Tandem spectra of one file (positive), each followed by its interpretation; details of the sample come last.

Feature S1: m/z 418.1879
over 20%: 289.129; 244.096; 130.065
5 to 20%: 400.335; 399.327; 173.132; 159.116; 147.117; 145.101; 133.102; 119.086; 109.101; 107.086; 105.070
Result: Fragments with one fitting formula: 173.132 C13H17+, 159.116 C12H15+, 147.117 C11H15+, 145.101 C11H13+, 133.102 C10H13+, 130.065 C9H8N+, 119.086 C9H11+, 109.101 C8H13+, 107.086 C8H11+, 105.070 C8H9+. Commonly read as 130.065 (indole methylene), though other structures fit. Eluted at 4.3 min.

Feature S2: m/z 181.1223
over 20%: 181.122 [C11H17O2+ precursor]; 163.112 [C11H15O+]; 145.101 [C11H13+]; 135.117; 135.080 [C9H11O+]; 125.060 [C7H9O2+]; 116.972; 111.044 [C6H7O2+]; 107.086 [C8H11+]
5 to 20%: 140.068; 139.988; 95.086 [C7H11+]; 93.070 [C7H9+]; 83.049 [C5H7O+]
Result: C11H17O2+; most likely C11H16O2 as [M+H]+. No structure assigned. Eluted at 4.4 min.

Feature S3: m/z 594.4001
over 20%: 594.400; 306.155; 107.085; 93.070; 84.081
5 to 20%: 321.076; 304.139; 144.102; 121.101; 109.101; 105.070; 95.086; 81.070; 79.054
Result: Formula candidates: C33H56NO8+ (96% of fragment height). Under C33H56NO8+: main product ions: 306.155 C13H24NO7+, 304.139 C13H22NO7+, 109.101 C8H13+, 107.085 C8H11+, 105.070 C8H9+, 95.086 C7H11+, 93.070 C7H9+, 81.070 C6H9+, 79.054 C6H7+. Eluted at 4.4 min.

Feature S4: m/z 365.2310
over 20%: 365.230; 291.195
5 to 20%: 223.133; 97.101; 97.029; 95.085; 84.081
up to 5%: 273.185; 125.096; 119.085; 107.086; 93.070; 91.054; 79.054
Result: Fragments with one fitting formula: 125.096 C8H13O+, 119.085 C9H11+, 107.086 C8H11+, 97.101 C7H13+, 97.029 C5H5O2+, 95.085 C7H11+, 93.070 C7H9+, 91.054 C7H7+, 84.081 C5H10N+, 79.054 C6H7+. Commonly read as 84.081 (lysine or pipecolate immonium), though other structures fit. Eluted at 4.5 min.

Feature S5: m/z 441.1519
over 20%: 441.150 [C22H26NaO8+ precursor]; 315.169; 305.100 [C14H18NaO6+]; 151.075 [C9H11O2+]; 119.049 [C8H7O+]
5 to 20%: 316.175; 287.175; 189.127 [C13H17O+]; 149.096 [C10H13O+]; 126.091; 121.101; 108.080; 93.070 [C7H9+]; 81.070 [C6H9+]
Result: Best ion formula, uncertain: C22H26NaO8+. Eluted at 4.5 min.

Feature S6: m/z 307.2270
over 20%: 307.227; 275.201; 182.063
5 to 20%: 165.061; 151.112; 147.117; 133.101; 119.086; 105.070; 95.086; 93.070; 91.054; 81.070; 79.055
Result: Ion formula C19H31O3+; adduct and structure open. Some main peaks are unassigned, so the spectrum may be mixed. Eluted at 4.5 min.

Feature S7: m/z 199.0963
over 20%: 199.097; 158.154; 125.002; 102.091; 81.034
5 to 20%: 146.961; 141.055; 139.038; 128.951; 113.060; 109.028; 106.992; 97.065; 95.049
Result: Ion formula C10H15O4+; adduct and structure open. This scan alone may not settle the call. Some main peaks are unassigned, so the spectrum may be mixed. Eluted at 4.6 min.

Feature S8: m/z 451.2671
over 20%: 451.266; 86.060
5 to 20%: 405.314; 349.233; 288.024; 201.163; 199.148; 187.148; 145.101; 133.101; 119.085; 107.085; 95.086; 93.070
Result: Fragments with one fitting formula: 145.101 C11H13+, 133.101 C10H13+, 119.085 C9H11+, 107.085 C8H11+, 95.086 C7H11+, 93.070 C7H9+, 86.060 C4H8NO+. Eluted at 4.7 min.

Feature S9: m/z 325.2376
over 20%: 233.190 [C16H25O+]; 215.179 [C16H23+]; 159.117 [C12H15+]; 149.133 [C11H17+]; 135.117; 133.101 [C10H13+]; 131.085 [C10H11+]; 121.101; 109.101 [C8H13+]; 107.086 [C8H11+]; 95.086 [C7H11+]; 93.070 [C7H9+]; 81.070 [C6H9+]; 79.054 [C6H7+]
Result: Probably MG 16:3, C19H32O4, as [M+H]+. Eluted at 4.8 min.

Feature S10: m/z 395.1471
over 20%: 395.146 [C21H24NaO6+ precursor]
5 to 20%: 225.016 [C11H6NaO4+]; 194.128; 193.120 [C10H18NaO2+]; 126.065; 125.057 [C5H10NaO2+]
up to 5%: 224.009; 160.079; 155.070 [C8H11O3+]; 95.049 [C6H7O+]; 81.070 [C6H9+]; 78.880; 77.006
Result: Ion formula C21H24NaO6+; adduct and structure open. Likely class: Coumarins and derivatives. Eluted at 4.8 min.

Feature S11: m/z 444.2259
over 20%: 444.226 [C25H31N3NaO3+ precursor]; 202.084 [C10H13NNaO2+]
5 to 20%: 327.168 [C17H24N2NaO3+]; 315.168 [C16H24N2NaO3+]; 189.127 [C13H17O+]; 149.096 [C10H13O+]; 148.073 [C7H11NNaO+]; 130.065 [C9H8N+]; 81.070 [C6H9+]
up to 5%: 136.113 [C9H14N+]; 102.045
Result: Best ion formula, uncertain: C25H31N3NaO3+. Eluted at 4.8 min.

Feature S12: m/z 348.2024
over 20%: 256.263; 119.085 [C9H11+]; 113.060 [C6H9O2+]; 91.054 [C7H7+]
up to 5%: 256.236; 240.270; 238.253; 228.232; 117.096; 117.070; 93.070; 86.115; 81.070; 79.054
Result: C16H30NO7+; most likely C16H26O7 as [M+NH4]+. No structure assigned. Eluted at 4.9 min.
Ranked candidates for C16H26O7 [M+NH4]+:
- Tetraethylene glycol dimethacrylate, C=C(C)C(=O)OCCOCCOCCOCCOC(=O)C(=C)C (0.31)
- other (0.69)

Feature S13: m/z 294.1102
over 20%: 294.110 [C16H17NNaO3+ precursor]; 171.157; 168.102 [C9H14NO2+]; 124.047; 123.044 [C7H7O2+ (piece *c1ccc2c(c1)OCO2)]; 108.081 [C7H10N+]; 81.070 [C6H9+]
5 to 20%: 170.154; 154.131; 136.120; 135.116; 114.091 [C6H12NO+]; 95.086 [C7H11+]; 93.070 [C7H9+]
Result: [M+Na]+ of C16H17NO3, probably Piperyline, O=C(C=CC=Cc1ccc2c(c1)OCO2)N1CCCC1. Likely class: Benzodioxoles. Another ion of the same compound would help confirm this. Eluted at 4.9 min.

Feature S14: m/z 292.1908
over 20%: 170.154 [C10H20NO+]; 123.044 [C7H7O2+]
5 to 20%: 292.190 [C17H26NO3+ precursor]; 153.127 [C10H17O+]; 135.117; 107.085 [C8H11+]; 100.076 [C5H10NO+]; 81.070 [C6H9+]
up to 5%: 182.153 [C11H20NO+]; 114.091 [C6H12NO+]; 111.080; 97.065 [C6H9O+]; 95.086 [C7H11+]; 93.070
Result: [M+H]+ of C17H25NO3; a weak lead is N-[(3,4-dihydroxyphenyl)methyl]-8-methylnon-6-enamide, CC(C)C=CCCCCC(=O)NCc1ccc(O)c(O)c1 or something close to it. Eluted at 5.0 min.
Ranked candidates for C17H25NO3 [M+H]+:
- N-[(3,4-dihydroxyphenyl)methyl]-8-methylnon-6-enamide, CC(C)C=CCCCCC(=O)NCc1ccc(O)c(O)c1 (0.37)
- other (0.63)

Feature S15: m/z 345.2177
over 20%: 85.029 [C4H5O2+]
5 to 20%: 345.217 [C20H29N2O3+ precursor]; 285.196 [C18H25N2O+]; 86.032
up to 5%: 286.210; 284.200; 219.076; 184.076; 183.175; 161.071; 147.055; 146.060 [C9H8NO+]; 144.102; 95.086
Result: C20H29N2O3+; most likely C20H28N2O3 as [M+H]+. No structure assigned. This scan alone may not settle the call. Eluted at 5.1 min.

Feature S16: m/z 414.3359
over 20%: 414.338 [C27H44NO2+ precursor]; 339.268 [C24H35O+]; 321.258 [C24H33+]; 215.180 [C16H23+]; 201.164 [C15H21+]; 161.132 [C12H17+]; 159.117 [C12H15+]; 147.117 [C11H15+]; 133.101 [C10H13+]; 121.101; 107.086 [C8H11+]; 95.086 [C7H11+]; 81.070 [C6H9+]; 76.040 [C2H6NO2+]
Result: Best ion formula, uncertain: C27H44NO2+. Likely class: Steroids and steroid derivatives. Eluted at 5.1 min.
Ranked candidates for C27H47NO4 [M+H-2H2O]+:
- CC(CCC(=O)NCCCO)C1CCC2C3CC(O)C4CC(O)CCC4(C)C3CCC12C (0.30)
- CC(CCC(=O)O)C1CCC2C3C(O)CC4CC(NCCCO)CCC4(C)C3CCC12C (0.15)
- CC(CCC(=O)NCCCO)C1CCC2C3CCC4CC(O)CCC4(C)C3CC(O)C12C (0.05)
- other (0.50)

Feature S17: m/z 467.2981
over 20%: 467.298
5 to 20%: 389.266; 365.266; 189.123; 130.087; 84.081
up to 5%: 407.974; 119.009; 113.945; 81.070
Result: Fragments with one fitting formula: 130.087 C6H12NO2+, 84.081 C5H10N+, 81.070 C6H9+. Commonly read as 84.081 (lysine or pipecolate immonium), though other structures fit. Eluted at 5.1 min.

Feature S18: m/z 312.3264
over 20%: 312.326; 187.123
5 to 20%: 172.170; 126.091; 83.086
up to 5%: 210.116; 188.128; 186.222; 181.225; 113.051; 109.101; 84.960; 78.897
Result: C20H42NO+; most likely C20H42NO as [M]+. No structure assigned. Some main peaks are unassigned, so the spectrum may be mixed. Eluted at 5.2 min.

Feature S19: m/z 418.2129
over 20%: 289.155 [C16H21N2O3+]; 229.133 [C14H17N2O+]; 130.065 [C9H8N+]
5 to 20%: 418.211 [C25H28N3O3+ precursor]; 301.155 [C17H21N2O3+]; 125.021 [C4H3N3O2+•]; 93.070 [C7H9+]
up to 5%: 399.327; 271.145 [C16H19N2O2+]; 183.063; 159.058; 149.096; 109.101 [C8H13+]; 81.916
Result: C25H28N3O3+; most likely C25H27N3O3 as [M+H]+. No structure assigned. Eluted at 5.3 min.

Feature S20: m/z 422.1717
over 20%: 422.171 [C23H24N3O5+ precursor]; 309.088 [C17H13N2O4+]; 281.091; 263.082 [C16H11N2O2+]
5 to 20%: 376.165 [C22H22N3O3+]; 206.084 [C14H10N2+•]; 113.017; 91.994; 86.060 [C4H8NO+]
Result: C23H24N3O5+; most likely C23H23N3O5 as [M+H]+. No structure assigned. Eluted at 5.3 min.
Ranked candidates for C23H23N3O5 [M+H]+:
- CC(C)CC(NC(=O)c1cc2c([nH]c3ccccc32)c(-c2ccc(CO)o2)n1)C(=O)O (in silico) (0.11)
- CCC(C)C(NC(=O)c1cc2c([nH]c3ccccc32)c(-c2ccc(CO)o2)n1)C(=O)O (in silico) (0.08)
- other (0.81)

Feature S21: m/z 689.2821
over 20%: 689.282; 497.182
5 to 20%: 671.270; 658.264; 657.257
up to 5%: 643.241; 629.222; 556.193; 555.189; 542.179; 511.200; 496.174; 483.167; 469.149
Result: Mass differences fit H2O to 671.270, CH4O to 657.257. Formula candidates: C36H41N4O10+ (100% of fragment height). Eluted at 5.5 min.

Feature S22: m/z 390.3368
over 20%: 390.337 [C25H44NO2+ precursor]; 298.274 [C18H36NO2+]; 91.054 [C7H7+]
5 to 20%: 149.023
up to 5%: 123.044 [C7H7O2+]
Result: C25H44NO2+; most likely C25H44NO2 as [M]+. No structure assigned. Likely class: Benzene and substituted derivatives. Eluted at 5.7 min.
Ranked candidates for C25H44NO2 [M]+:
- C[N+](C)(CCCCCCCCCCCCCCCC(=O)O)Cc1ccccc1 (in silico) (0.14)
- other (0.86)

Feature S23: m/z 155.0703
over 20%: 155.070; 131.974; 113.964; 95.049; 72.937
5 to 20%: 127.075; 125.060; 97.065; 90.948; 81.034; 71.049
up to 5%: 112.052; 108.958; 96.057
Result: Ion formula C8H11O3+; adduct and structure open. Some main peaks are unassigned, so the spectrum may be mixed. Eluted at 5.7 min.

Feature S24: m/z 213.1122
over 20%: 213.112 [C11H17O4+ precursor]; 148.969; 141.055 [C7H9O3+]; 139.039 [C7H7O3+]; 109.028 [C6H5O2+]; 97.065 [C6H9O+]; 73.065 [C4H9O+]
5 to 20%: 130.958; 125.060 [C7H9O2+]; 124.052 [C7H8O2+•]; 121.958; 95.049 [C6H7O+]; 93.070 [C7H9+]; 81.034 [C5H5O+]
Result: C11H17O4+; most likely C11H16O4 as [M+H]+. No structure assigned. Eluted at 5.7 min.

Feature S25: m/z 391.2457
over 20%: 391.246 [C21H36NaO5+ precursor]; 355.263; 309.257; 149.023 [C8H5O3+]; 145.101 [C11H13+]
5 to 20%: 373.273; 337.253; 213.164 [C16H21+]; 199.148 [C15H19+]; 159.117 [C12H15+]; 149.132 [C11H17+]; 147.117 [C11H15+]; 119.085 [C9H11+]; 93.070 [C7H9+]
Result: C21H36NaO5+; most likely C21H36O5 as [M+Na]+. No structure assigned. Eluted at 5.8 min.

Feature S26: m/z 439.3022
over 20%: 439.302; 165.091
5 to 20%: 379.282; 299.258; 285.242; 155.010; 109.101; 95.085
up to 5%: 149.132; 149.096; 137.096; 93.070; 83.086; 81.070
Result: Mass differences fit C2H4O2 to 379.282. Fragments with one fitting formula: 165.091 C10H13O2+, 149.132 C11H17+, 149.096 C10H13O+, 137.096 C9H13O+, 109.101 C8H13+, 95.085 C7H11+, 93.070 C7H9+, 83.086 C6H11+, 81.070 C6H9+. Eluted at 5.8 min.

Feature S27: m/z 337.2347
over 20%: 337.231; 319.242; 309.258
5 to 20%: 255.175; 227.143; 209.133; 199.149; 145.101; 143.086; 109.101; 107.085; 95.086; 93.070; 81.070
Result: Fragments with one fitting formula: 109.101 C8H13+, 107.085 C8H11+, 95.086 C7H11+, 93.070 C7H9+, 81.070 C6H9+. Eluted at 5.9 min.

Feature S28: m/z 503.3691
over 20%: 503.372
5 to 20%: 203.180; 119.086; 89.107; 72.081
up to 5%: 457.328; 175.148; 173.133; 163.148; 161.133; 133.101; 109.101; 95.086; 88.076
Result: Mass differences fit C2H6O to 457.328. Formula candidates: C26H51N2O7+ (89% of fragment height). Under C26H51N2O7+: main product ions: 457.328 C24H45N2O6+, 203.180 C15H23+, 175.148 C13H19+, 173.133 C13H17+, 163.148 C12H19+, 161.133 C12H17+, 133.101 C10H13+, 119.086 C9H11+, 109.101 C8H13+, 95.086 C7H11+, 89.107 C4H13N2+, 88.076 C4H10NO+, 72.081 C4H10N+. Eluted at 5.9 min.

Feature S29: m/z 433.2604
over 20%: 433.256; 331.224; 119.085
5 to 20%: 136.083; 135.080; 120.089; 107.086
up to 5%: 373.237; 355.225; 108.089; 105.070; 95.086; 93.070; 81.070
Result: Fragments with one fitting formula: 135.080 C9H11O+, 119.085 C9H11+, 107.086 C8H11+, 105.070 C8H9+, 95.086 C7H11+, 93.070 C7H9+, 81.070 C6H9+. Eluted at 5.9 min.

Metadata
The study covers: Homo sapiens, Solanum lycopersicum
Acquired on: Q Exactive
Study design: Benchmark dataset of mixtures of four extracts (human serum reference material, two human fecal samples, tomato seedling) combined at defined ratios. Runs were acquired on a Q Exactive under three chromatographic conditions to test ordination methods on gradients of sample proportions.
Material: mixture of extracts
Extract: 70/30 methanol/water, SPE
Group: mixture percent fecal 1_fecal 2_tomato_serum: 20_20_40_20
Method: C18-polar chromatography, positive mode, Q Exactive
Project: Gradient benchmark dataset for ordination methods (q-Orbitrap data only)
